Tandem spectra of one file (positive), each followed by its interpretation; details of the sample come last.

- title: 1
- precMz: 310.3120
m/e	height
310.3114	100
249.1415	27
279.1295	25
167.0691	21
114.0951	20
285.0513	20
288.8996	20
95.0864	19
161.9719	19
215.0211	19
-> No formula scored well. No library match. RT 12.5 min.

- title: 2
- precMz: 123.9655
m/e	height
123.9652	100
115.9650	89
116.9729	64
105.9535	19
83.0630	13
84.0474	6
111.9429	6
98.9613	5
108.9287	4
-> Likely inorganic or metal-containing ion. RT 13.1 min.

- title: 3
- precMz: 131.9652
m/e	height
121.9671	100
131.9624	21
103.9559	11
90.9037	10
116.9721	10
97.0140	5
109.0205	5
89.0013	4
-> Likely inorganic or metal-containing ion. RT 13.3 min.

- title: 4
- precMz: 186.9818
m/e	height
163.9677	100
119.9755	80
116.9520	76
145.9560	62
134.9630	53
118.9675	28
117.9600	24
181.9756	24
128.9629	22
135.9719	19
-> Likely inorganic or metal-containing ion. RT 13.2 min.

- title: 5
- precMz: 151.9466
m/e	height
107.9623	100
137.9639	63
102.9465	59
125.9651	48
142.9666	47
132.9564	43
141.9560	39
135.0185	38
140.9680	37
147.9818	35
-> Likely inorganic or metal-containing ion. RT 13.3 min.

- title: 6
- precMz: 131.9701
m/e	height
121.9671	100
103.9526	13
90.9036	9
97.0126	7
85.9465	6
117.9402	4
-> Likely inorganic or metal-containing ion. RT 13.3 min.

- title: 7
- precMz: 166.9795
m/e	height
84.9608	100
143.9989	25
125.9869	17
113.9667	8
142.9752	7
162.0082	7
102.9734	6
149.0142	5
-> Reads as iron adduct ion (FeC6H7O2+). RT 13.9 min.

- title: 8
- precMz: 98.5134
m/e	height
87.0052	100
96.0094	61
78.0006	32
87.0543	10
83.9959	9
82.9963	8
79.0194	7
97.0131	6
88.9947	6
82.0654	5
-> No formula scored well. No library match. RT 13.9 min.

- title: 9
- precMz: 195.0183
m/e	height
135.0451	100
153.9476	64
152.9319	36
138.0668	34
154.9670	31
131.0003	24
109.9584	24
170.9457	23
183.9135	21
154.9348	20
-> Likely inorganic or metal-containing ion. RT 13.8 min.

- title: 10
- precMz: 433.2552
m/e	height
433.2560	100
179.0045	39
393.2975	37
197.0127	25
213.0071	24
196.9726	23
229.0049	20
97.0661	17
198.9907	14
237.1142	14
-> No formula scored well. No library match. RT 12.5 min.

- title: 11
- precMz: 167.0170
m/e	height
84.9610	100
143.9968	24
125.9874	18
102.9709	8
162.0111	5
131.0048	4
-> Likely inorganic or metal-containing ion. RT 13.8 min.

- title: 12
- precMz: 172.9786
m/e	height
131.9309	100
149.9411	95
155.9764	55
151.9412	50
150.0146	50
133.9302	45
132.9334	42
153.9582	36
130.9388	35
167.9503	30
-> Likely inorganic or metal-containing ion. RT 13.3 min.

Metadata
Organism: Mus musculus
MS platform: maXis 4G
Preparation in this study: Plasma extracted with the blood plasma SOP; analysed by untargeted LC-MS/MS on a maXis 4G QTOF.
This injection: group: germ-free mouse
Project: Nobel twin study blood plasma
Tags: blood, serum, twins, NAFLD, Cirrhosis
Accession: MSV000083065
